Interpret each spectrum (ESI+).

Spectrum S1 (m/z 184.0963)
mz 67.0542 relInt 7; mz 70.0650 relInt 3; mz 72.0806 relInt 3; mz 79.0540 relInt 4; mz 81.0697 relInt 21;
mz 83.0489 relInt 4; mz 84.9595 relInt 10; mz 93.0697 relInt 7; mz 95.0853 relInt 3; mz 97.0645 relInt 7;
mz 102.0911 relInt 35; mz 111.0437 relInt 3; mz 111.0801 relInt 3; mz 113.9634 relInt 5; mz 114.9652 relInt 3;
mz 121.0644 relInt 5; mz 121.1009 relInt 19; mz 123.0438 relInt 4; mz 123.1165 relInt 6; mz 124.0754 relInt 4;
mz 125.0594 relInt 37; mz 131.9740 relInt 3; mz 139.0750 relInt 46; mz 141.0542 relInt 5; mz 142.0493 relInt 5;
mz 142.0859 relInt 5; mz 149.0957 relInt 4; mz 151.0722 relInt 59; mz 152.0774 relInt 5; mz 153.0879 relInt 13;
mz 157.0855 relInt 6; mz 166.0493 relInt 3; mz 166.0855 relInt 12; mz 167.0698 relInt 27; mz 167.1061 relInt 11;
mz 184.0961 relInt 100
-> The ion is C9H14NO3+. Observed at 0.5 min.
Fragment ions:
- m/z 67.0542 C5H7+ loss of C4H7NO3
- m/z 70.0650 C4H8N+ loss of C5H6O3
- m/z 72.0806 C4H10N+ loss of C5H4O3
- m/z 79.0540 C6H7+ loss of C3H7NO3
- m/z 81.0697 C6H9+ loss of C3H5NO3
- m/z 83.0489 C5H7O+ loss of C4H7NO2
- m/z 93.0697 C7H9+ loss of C2H5NO3
- m/z 95.0853 C7H11+ loss of C2H3NO3
- m/z 97.0645 C6H9O+ loss of C3H5NO2
- m/z 102.0911 C5H12NO+ loss of C4H2O2
- m/z 111.0437 C6H7O2+ loss of C3H7NO
- m/z 111.0801 C7H11O+ loss of C2H3NO2
- m/z 121.0644 C8H9O+ loss of CH5NO2
- m/z 123.0438 C7H7O2+ loss of C2H7NO
- m/z 124.0754 C7H10NO+ loss of C2H4O2
- m/z 125.0594 C7H9O2+ loss of C2H5NO
- m/z 139.0750 C8H11O2+ loss of CH3NO
- m/z 141.0542 C7H9O3+ loss of C2H5N
- m/z 142.0493 C6H8NO3+ loss of C3H6
- m/z 142.0859 C7H12NO2+ loss of C2H2O
- m/z 157.0855 C8H13O3+ loss of HCN
- m/z 166.0855 C9H12NO2+ loss of H2O
- m/z 167.0698 C9H11O3+ loss of NH3
- m/z 184.0961 precursor

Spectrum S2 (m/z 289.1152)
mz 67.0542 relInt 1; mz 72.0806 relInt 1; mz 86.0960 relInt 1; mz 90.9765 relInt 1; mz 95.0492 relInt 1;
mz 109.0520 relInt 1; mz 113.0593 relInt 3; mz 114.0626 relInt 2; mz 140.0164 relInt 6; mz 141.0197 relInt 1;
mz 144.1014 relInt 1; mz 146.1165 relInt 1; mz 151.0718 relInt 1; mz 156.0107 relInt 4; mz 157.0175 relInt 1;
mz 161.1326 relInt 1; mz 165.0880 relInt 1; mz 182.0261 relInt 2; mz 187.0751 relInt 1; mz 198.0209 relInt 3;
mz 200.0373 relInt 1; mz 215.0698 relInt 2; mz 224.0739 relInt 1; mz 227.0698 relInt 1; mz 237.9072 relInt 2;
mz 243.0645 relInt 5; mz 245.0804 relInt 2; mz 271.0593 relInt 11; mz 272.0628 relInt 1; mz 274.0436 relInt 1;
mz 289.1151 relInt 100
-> Tentative composition C13H18N2NaO4+. This ion alone may not settle the call. Observed at 0.6 min.

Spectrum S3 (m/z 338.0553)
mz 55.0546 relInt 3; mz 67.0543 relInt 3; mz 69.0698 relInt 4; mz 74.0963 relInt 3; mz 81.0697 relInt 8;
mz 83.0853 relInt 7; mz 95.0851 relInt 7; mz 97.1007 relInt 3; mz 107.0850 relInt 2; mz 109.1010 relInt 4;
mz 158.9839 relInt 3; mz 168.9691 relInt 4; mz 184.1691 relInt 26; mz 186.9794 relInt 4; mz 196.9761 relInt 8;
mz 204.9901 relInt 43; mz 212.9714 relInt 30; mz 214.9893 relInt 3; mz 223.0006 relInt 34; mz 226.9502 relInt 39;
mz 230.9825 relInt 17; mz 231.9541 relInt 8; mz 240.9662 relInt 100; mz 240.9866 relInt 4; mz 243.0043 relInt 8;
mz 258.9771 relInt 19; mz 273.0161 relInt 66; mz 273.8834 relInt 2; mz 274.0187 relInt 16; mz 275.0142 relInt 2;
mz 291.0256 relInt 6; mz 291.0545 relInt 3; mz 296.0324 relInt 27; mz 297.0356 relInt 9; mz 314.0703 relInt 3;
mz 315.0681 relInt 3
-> Probably not a sample metabolite as such: iron adduct ion, FeC13H18N2O5+. Observed at 0.6 min.

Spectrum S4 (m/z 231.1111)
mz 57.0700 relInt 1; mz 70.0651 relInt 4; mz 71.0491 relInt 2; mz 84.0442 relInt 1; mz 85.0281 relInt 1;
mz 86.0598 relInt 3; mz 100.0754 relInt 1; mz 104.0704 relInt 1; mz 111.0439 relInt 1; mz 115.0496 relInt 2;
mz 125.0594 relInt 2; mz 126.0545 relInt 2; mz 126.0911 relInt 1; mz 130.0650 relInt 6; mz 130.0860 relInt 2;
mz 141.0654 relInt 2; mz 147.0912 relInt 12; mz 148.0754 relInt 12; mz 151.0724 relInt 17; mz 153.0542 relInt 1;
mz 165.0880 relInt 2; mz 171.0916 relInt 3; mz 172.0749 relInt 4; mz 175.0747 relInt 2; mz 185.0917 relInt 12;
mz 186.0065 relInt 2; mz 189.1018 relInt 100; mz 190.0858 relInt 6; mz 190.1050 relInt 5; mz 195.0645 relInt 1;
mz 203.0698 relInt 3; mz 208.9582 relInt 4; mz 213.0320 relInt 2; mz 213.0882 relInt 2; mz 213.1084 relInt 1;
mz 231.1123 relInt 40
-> Likely formula C13H14N2O2 ([M+H]+, ion C13H15N2O2+). Observed at 0.5 min.
Fragment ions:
- m/z 130.0650 C9H8N+ loss of C4H7NO2
- m/z 147.0912 C9H11N2+ loss of C4H4O2
- m/z 148.0754 C9H10NO+ loss of C4H5NO
- m/z 189.1018 C11H13N2O+ loss of C2H2O
- m/z 190.0858 C11H12NO2+ loss of C2H3N
- m/z 231.1123 precursor

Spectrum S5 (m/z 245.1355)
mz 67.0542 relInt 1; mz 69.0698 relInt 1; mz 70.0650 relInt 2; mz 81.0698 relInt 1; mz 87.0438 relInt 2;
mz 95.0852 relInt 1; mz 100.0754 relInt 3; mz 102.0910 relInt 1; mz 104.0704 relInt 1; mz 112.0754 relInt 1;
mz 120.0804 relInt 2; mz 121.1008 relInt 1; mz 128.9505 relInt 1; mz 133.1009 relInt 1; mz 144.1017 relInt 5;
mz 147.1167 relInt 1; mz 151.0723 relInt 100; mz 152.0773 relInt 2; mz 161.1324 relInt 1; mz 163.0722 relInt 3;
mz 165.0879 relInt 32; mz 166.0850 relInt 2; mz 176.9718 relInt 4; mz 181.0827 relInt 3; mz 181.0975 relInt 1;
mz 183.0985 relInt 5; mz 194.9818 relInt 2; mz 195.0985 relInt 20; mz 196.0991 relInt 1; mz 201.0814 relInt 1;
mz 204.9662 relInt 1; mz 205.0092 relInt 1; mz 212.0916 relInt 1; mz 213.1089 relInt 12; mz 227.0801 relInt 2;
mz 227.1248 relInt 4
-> Tentative composition C8H17N6O3+. A better scan would help confirm this. Observed at 0.6 min.
Fragment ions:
- m/z 165.0879 C6H9N6+ loss of C2H8O3
- m/z 183.0985 C6H11N6O+ loss of C2H6O2
- m/z 195.0985 C7H11N6O+ loss of CH6O2
- m/z 213.1089 C7H13N6O2+ loss of CH4O
Candidates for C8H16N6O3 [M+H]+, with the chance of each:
- COCNc1nc(NCO)nc(NCOC)n1: 0.18
- COCN(COC)c1nc(N)nc(NCO)n1: 0.08
- none of these: 0.74

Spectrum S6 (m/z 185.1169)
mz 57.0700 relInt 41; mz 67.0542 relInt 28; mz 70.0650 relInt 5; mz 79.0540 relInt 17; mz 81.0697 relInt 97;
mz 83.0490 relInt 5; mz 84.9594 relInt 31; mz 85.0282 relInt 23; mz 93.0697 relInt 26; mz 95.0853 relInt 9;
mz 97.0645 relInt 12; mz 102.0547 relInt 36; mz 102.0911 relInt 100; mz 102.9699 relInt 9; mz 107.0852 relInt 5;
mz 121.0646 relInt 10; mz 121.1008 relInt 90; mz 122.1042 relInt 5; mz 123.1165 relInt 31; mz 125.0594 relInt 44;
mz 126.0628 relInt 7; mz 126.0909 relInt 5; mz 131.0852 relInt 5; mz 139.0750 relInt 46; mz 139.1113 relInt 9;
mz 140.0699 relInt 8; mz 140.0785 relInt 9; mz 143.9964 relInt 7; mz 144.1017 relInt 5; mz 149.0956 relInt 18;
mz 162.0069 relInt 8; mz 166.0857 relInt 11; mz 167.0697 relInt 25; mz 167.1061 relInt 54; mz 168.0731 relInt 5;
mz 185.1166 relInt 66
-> Likely formula C10H16O3 ([M+H]+, ion C10H17O3+). Observed at 0.5 min.
Fragment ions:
- m/z 57.0700 C4H9+ loss of C6H8O3
- m/z 67.0542 C5H7+ loss of C5H10O3
- m/z 79.0540 C6H7+ loss of C4H10O3
- m/z 81.0697 C6H9+ loss of C4H8O3
- m/z 83.0490 C5H7O+ loss of C5H10O2
- m/z 85.0282 C4H5O2+ loss of C6H12O
- m/z 93.0697 C7H9+ loss of C3H8O3
- m/z 95.0853 C7H11+ loss of C3H6O3
- m/z 97.0645 C6H9O+ loss of C4H8O2
- m/z 107.0852 C8H11+ loss of C2H6O3
- m/z 121.0646 C8H9O+ loss of C2H8O2
- m/z 121.1008 C9H13+ loss of CH2O2 + H2O
- m/z 123.1165 C9H15+ loss of CH2O3
- m/z 125.0594 C7H9O2+ loss of C3H8O
- m/z 131.0852 C10H11+ loss of 3 H2O
- m/z 139.0750 C8H11O2+ loss of C2H6O
- m/z 139.1113 C9H15O+ loss of CH2O2
- m/z 149.0956 C10H13O+ loss of 2 H2O
- m/z 167.1061 C10H15O2+ loss of H2O
- m/z 185.1166 precursor

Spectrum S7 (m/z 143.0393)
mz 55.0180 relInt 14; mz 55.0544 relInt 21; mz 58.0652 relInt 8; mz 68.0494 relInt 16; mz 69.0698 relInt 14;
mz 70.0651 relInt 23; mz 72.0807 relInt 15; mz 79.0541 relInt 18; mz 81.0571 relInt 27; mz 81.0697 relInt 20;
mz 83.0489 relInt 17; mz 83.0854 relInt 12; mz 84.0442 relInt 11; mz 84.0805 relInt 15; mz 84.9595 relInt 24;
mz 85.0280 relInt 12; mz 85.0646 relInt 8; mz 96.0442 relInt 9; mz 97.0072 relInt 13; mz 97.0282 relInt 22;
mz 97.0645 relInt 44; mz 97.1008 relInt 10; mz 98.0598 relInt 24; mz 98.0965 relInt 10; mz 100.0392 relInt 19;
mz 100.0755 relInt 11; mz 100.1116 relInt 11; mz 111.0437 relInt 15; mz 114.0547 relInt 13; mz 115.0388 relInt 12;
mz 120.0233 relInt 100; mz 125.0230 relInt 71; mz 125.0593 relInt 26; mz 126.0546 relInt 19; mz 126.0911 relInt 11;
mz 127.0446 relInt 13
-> Small ions: 98.0598 C5H8NO+, 97.0645 C6H9O+, 96.0442 C5H6NO+, 84.0442 C4H6NO+, 83.0489 C5H7O+, 81.0697 C6H9+, 79.0541 C6H7+, 70.0651 C4H8N+, 69.0698 C5H9+, 68.0494 C4H6N+. Commonly read as 70.0651 (proline immonium), though other structures fit. Observed at 0.6 min.

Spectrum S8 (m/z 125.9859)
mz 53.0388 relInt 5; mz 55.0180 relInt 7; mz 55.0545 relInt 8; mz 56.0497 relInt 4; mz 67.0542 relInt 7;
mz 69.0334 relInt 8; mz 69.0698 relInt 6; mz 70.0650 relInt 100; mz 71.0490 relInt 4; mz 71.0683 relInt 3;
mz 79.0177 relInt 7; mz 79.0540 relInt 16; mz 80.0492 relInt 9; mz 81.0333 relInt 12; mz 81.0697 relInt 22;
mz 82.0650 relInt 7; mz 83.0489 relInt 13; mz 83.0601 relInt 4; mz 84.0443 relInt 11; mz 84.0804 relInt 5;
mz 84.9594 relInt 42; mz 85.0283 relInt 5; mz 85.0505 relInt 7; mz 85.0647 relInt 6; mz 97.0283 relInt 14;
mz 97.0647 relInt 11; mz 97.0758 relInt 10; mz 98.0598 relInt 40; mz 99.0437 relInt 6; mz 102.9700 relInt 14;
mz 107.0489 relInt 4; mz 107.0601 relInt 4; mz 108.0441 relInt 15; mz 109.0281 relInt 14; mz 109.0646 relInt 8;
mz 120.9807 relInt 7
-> Small ions: 79.0177 C5H3O+. Observed at 0.6 min.

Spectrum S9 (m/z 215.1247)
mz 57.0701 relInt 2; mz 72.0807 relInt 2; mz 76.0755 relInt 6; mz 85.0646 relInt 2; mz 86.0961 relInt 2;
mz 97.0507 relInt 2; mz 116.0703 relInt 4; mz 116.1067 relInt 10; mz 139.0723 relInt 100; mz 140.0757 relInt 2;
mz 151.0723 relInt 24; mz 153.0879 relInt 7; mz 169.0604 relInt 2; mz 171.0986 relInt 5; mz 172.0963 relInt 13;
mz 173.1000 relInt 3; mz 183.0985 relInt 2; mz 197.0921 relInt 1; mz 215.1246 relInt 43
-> [M+H]+ of C7H14N6O2; best candidate, uncertain: 2-N,4-N-bis(methoxymethyl)-1,3,5-triazine-2,4,6-triamine, COCNc1nc(N)nc(NCOC)n1. Likely class: Triazines. Observed at 0.5 min.
Fragment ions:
- m/z 76.0755 C3H10NO+ loss of C4H5N5O
- m/z 215.1246 precursor
Candidates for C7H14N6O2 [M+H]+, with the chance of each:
- 2-N,4-N-bis(methoxymethyl)-1,3,5-triazine-2,4,6-triamine, COCNc1nc(N)nc(NCOC)n1: 0.67
- 2-N,2-N-bis(methoxymethyl)-1,3,5-triazine-2,4,6-triamine, COCN(COC)c1nc(N)nc(N)n1: 0.10
- none of these: 0.23

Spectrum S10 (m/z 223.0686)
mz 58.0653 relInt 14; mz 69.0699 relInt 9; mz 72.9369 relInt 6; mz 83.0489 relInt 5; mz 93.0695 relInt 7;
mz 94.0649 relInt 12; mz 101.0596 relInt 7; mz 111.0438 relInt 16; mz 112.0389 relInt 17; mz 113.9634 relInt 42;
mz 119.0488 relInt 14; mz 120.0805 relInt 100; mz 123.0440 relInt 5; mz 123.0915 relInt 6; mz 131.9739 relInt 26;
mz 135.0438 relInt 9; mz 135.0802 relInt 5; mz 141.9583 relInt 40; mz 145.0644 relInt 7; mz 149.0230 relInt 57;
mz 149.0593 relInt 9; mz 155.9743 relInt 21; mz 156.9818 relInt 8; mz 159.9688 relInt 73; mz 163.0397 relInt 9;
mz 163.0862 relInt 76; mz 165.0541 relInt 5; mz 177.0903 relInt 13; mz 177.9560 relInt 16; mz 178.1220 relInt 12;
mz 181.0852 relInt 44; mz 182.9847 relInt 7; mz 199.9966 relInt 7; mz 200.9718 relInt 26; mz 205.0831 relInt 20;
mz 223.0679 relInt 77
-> The ion is C8H12N2NaO4+. This ion alone may not settle the call. Observed at 0.6 min.

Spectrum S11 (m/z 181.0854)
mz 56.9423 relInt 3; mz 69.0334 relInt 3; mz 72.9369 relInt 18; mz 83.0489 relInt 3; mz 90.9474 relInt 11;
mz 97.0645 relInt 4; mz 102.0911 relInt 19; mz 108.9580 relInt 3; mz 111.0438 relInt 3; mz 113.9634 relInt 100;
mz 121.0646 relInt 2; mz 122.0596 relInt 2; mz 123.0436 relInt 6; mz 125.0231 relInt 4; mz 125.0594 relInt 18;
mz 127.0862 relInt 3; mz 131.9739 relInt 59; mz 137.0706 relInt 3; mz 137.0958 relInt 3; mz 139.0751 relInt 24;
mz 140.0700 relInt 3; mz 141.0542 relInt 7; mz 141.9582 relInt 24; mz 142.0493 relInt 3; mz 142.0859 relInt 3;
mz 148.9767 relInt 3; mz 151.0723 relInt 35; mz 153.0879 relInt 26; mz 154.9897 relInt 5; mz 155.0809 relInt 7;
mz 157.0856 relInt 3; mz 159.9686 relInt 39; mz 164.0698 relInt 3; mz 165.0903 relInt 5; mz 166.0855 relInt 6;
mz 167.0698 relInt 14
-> The ion is C10H13O3+. Some main peaks are unassigned, so the spectrum may be mixed. Observed at 0.5 min.

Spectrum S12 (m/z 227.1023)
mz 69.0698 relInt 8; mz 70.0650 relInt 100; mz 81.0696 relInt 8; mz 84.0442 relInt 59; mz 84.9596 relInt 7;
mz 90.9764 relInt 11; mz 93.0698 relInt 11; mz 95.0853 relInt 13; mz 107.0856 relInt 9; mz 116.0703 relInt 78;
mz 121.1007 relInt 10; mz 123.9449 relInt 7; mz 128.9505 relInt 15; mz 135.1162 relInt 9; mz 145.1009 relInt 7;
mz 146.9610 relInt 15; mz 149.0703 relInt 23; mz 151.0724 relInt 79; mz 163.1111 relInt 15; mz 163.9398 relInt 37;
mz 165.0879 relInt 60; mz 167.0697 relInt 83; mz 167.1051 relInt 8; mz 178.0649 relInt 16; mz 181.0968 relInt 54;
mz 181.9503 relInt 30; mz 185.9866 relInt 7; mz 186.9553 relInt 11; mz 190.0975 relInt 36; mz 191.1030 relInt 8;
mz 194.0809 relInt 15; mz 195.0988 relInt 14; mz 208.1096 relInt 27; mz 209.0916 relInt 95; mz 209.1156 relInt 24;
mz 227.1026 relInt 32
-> Likely formula C10H14N2O4 ([M+H]+, ion C10H15N2O4+). Likely class: Carboxylic acids and derivatives. Observed at 0.6 min.
Fragment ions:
- m/z 69.0698 C5H9+ loss of C5H6N2O4
- m/z 70.0650 C4H8N+ loss of C6H7NO4
- m/z 81.0696 C6H9+ loss of C4H6N2O4
- m/z 84.0442 C4H6NO+ loss of C6H9NO3
- m/z 93.0698 C7H9+ loss of C3H6N2O4
- m/z 95.0853 C7H11+ loss of C3H4N2O4
- m/z 107.0856 C8H11+ loss of C2H4N2O4
- m/z 116.0703 C5H10NO2+ loss of C5H5NO2
- m/z 121.1007 C9H13+ loss of CH2N2O4
- m/z 149.0703 C8H9N2O+ loss of C2H6O3
- m/z 167.0697 C9H11O3+ loss of CH4N2O
- m/z 181.0968 C9H13N2O2+ loss of CH2O2
- m/z 209.0916 C10H13N2O3+ loss of H2O
- m/z 227.1026 precursor
Candidates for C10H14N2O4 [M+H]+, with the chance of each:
- PyroGlu-Pro, O=C1CCC(C(=O)N2CCCC2C(=O)O)N1: 0.10
- Cyclo(Pro-Glu), O=C(O)CCC1NC(=O)C2CCCN2C1=O: 0.04
- none of these: 0.86

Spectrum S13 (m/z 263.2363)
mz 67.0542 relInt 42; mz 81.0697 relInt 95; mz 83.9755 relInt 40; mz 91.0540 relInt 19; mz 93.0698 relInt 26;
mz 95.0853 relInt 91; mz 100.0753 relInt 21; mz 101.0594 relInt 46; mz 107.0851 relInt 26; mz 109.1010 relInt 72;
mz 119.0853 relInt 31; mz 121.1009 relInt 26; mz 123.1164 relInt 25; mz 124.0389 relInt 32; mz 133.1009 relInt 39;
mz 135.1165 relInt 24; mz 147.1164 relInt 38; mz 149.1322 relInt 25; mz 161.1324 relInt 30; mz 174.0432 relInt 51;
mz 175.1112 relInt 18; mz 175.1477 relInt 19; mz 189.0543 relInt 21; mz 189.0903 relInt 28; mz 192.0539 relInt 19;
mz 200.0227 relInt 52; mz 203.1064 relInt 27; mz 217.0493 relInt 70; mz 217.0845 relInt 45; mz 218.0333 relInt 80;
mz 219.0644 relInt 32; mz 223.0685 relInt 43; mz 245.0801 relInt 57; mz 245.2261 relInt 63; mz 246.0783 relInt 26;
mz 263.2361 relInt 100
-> The ion is C18H31O+. Observed at 0.6 min.

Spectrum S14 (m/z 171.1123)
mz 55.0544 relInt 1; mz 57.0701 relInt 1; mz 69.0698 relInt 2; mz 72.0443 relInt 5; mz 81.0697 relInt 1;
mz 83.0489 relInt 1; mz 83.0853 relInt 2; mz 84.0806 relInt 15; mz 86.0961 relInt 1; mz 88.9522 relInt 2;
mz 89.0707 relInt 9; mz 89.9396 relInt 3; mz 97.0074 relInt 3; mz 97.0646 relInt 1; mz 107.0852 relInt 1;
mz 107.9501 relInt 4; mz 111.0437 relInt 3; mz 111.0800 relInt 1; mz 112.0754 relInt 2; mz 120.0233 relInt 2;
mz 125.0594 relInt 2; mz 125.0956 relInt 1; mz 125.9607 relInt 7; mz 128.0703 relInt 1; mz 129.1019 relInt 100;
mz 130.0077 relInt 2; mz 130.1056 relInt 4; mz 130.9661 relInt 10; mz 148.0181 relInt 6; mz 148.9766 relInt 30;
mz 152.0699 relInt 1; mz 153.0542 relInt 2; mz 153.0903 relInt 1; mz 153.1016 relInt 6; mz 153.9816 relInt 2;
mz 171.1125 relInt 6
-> Likely formula C8H14N2O2 ([M+H]+, ion C8H15N2O2+). Observed at 0.6 min.
Fragment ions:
- m/z 72.0443 C3H6NO+ loss of C5H9NO
- m/z 84.0806 C5H10N+ loss of C3H5NO2
- m/z 89.0707 C3H9N2O+ loss of C5H6O
- m/z 129.1019 C6H13N2O+ loss of C2H2O
- m/z 153.1016 C8H13N2O+ loss of H2O
- m/z 171.1125 precursor

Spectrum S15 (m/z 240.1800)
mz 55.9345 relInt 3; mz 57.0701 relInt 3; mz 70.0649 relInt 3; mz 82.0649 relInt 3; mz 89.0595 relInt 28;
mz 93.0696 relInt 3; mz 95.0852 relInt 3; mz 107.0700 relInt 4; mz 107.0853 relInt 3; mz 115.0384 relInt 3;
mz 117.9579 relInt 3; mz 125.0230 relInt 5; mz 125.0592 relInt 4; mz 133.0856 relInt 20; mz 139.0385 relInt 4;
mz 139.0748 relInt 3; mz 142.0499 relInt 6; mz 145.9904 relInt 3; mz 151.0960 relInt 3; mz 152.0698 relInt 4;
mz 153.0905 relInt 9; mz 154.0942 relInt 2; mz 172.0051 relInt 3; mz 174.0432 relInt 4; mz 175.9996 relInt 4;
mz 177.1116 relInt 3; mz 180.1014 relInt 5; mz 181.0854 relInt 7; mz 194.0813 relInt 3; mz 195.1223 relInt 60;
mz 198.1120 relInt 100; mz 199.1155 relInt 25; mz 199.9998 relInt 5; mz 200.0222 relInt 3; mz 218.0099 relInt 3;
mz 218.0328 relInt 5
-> Likely formula C10H22O5 ([M+NH4]+, ion C10H26NO5+). Some main peaks are unassigned, so the spectrum may be mixed. Observed at 0.6 min.

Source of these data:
Species: Alternaria
MS platform: Q Exactive
This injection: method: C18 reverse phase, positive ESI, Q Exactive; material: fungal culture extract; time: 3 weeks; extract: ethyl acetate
Project: Chemical and Genetic Fungal Diversity
